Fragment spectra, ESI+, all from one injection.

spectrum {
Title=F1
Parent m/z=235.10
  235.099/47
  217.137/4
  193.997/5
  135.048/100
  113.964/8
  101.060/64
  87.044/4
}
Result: Fragments with one fitting formula: 101.060 C5H9O2+. Observed at 0.7 min.

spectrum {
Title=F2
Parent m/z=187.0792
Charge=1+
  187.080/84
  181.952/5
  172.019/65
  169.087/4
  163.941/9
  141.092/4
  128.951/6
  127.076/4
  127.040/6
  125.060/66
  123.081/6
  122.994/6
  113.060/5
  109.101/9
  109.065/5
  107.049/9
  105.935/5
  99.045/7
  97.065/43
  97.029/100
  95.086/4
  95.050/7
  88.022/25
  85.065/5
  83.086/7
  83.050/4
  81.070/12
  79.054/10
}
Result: Fragments with one fitting formula: 125.060 C7H9O2+, 123.081 C8H11O+, 113.060 C6H9O2+, 109.101 C8H13+, 109.065 C7H9O+, 99.045 C5H7O2+, 97.065 C6H9O+, 97.029 C5H5O2+, 95.050 C6H7O+, 83.086 C6H11+, 81.070 C6H9+, 79.054 C6H7+. Observed at 0.9 min.

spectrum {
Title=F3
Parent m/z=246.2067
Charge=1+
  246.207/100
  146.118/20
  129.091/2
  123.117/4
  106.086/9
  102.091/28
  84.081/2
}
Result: Fragments with one fitting formula: 146.118 C7H16NO2+, 129.091 C7H13O2+, 106.086 C4H12NO2+, 102.091 C5H12NO+, 84.081 C5H10N+. Observed at 1.0 min.

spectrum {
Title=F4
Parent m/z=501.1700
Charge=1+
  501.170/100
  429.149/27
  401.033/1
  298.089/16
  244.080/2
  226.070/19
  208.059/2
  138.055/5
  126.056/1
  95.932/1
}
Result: Fragments with one fitting formula: 138.055 C7H8NO2+. Observed at 1.6 min.

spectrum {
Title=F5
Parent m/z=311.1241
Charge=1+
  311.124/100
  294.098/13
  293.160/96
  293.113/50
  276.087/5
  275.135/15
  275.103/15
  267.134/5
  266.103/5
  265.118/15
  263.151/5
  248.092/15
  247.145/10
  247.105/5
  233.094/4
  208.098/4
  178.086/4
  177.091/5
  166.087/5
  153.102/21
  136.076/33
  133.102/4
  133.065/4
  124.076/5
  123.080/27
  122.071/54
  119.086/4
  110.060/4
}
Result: Fragments with one fitting formula: 166.087 C9H12NO2+, 136.076 C8H10NO+, 122.071 C6H8N3+. Often a marker: 136.076 (tyrosine immonium); isomers are possible. Observed at 1.9 min.

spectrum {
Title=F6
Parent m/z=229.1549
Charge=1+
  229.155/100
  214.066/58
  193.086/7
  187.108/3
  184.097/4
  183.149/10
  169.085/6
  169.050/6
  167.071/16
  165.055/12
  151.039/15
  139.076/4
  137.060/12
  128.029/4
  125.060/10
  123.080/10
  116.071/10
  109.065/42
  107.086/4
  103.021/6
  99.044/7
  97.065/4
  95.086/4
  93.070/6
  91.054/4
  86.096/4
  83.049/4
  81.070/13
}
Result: Fragments with one fitting formula: 139.076 C8H11O2+, 125.060 C7H9O2+, 123.080 C8H11O+, 116.071 C5H10NO2+, 109.065 C7H9O+, 107.086 C8H11+, 99.044 C5H7O2+, 97.065 C6H9O+, 95.086 C7H11+, 93.070 C7H9+, 91.054 C7H7+, 86.096 C5H12N+, 83.049 C5H7O+, 81.070 C6H9+. Observed at 1.9 min.

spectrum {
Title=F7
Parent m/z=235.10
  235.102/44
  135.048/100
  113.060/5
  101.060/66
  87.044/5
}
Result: Fragments with one fitting formula: 113.060 C6H9O2+, 101.060 C5H9O2+. Observed at 1.9 min.

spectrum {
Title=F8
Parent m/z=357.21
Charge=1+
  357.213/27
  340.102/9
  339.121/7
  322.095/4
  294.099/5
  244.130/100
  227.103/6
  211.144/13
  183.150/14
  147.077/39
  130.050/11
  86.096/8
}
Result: Fragments with one fitting formula: 147.077 C5H11N2O3+, 130.050 C5H8NO3+, 86.096 C5H12N+. Observed at 2.0 min.

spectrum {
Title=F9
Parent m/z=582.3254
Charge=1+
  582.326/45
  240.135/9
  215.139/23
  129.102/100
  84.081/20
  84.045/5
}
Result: Fragments with one fitting formula: 129.102 C6H13N2O+, 84.081 C5H10N+. Often a marker: 84.081 (lysine or pipecolate immonium); isomers are possible. Observed at 2.1 min.

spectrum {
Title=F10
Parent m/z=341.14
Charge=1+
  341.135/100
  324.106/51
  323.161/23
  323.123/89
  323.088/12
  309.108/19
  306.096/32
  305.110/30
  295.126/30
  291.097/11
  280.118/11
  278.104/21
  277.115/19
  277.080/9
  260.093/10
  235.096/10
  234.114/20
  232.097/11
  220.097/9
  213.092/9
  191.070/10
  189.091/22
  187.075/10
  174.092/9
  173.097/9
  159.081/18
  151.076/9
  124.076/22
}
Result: Fragments with one fitting formula: 124.076 C7H10NO+. Observed at 2.2 min.

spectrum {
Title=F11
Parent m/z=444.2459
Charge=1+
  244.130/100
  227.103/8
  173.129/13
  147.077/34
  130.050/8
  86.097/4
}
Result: Fragments with one fitting formula: 173.129 C8H17N2O2+, 147.077 C5H11N2O3+, 130.050 C5H8NO3+. Observed at 2.4 min.

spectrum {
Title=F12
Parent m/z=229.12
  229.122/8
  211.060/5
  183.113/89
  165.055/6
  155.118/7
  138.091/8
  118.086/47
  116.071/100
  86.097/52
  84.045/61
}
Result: Fragments with one fitting formula: 155.118 C8H15N2O+, 138.091 C8H12NO+, 118.086 C5H12NO2+, 116.071 C5H10NO2+, 86.097 C5H12N+, 84.045 C4H6NO+. Often a marker: 86.097 (leucine or isoleucine immonium), 84.045 (glutamate or glutamine fragment); isomers are possible. Observed at 2.4 min.

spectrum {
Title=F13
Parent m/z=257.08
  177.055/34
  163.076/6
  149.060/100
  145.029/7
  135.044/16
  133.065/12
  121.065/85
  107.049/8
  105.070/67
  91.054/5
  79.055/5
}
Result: Fragments with one fitting formula: 121.065 C8H9O+, 107.049 C7H7O+, 105.070 C8H9+, 91.054 C7H7+. Observed at 2.5 min.

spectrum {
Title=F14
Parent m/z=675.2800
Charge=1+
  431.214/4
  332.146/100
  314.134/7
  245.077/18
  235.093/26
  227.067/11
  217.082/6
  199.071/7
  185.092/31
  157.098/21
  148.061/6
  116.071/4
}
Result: Fragments with one fitting formula: 157.098 C7H13N2O2+, 148.061 C5H10NO4+. Observed at 2.5 min.

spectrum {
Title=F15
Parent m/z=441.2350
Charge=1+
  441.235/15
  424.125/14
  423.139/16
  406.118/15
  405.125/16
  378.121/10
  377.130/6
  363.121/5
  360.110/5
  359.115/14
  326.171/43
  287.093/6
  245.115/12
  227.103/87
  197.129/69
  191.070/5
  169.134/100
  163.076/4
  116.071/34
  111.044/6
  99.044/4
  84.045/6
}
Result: Fragments with one fitting formula: 169.134 C9H17N2O+, 116.071 C5H10NO2+, 111.044 C6H7O2+, 84.045 C4H6NO+. Observed at 2.5 min.

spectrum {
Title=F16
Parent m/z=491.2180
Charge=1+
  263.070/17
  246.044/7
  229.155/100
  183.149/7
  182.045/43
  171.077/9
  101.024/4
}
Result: Fragments with one fitting formula: 171.077 C7H11N2O3+. Observed at 2.8 min.

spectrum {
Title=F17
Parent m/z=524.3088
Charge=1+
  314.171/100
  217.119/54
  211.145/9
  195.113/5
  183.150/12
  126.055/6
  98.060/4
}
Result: Fragments with one fitting formula: 126.055 C6H8NO2+. Observed at 3.2 min.

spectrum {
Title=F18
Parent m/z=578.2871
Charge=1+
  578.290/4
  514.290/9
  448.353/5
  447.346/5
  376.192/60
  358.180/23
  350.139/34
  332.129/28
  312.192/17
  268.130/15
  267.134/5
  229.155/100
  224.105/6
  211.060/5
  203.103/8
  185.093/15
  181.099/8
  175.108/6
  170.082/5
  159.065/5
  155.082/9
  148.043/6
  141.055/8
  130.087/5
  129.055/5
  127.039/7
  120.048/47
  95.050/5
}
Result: Fragments with one fitting formula: 155.082 C7H11N2O2+, 141.055 C7H9O3+, 129.055 C6H9O3+, 127.039 C6H7O3+, 95.050 C6H7O+. Observed at 3.2 min.

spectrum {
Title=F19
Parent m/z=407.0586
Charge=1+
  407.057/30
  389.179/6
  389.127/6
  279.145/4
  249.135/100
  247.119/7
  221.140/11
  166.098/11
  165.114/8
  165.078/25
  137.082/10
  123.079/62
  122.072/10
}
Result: Fragments with one fitting formula: 166.098 C8H12N3O+, 165.114 C8H13N4+, 137.082 C6H9N4+, 122.072 C6H8N3+. Observed at 3.2 min.

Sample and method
Source given for the study: environmental samples
Mass spectrometer: Q Exactive
Setting: coral reef, Moorea
Material: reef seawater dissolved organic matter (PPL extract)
Extract: solid-phase extraction (PPL)
Title: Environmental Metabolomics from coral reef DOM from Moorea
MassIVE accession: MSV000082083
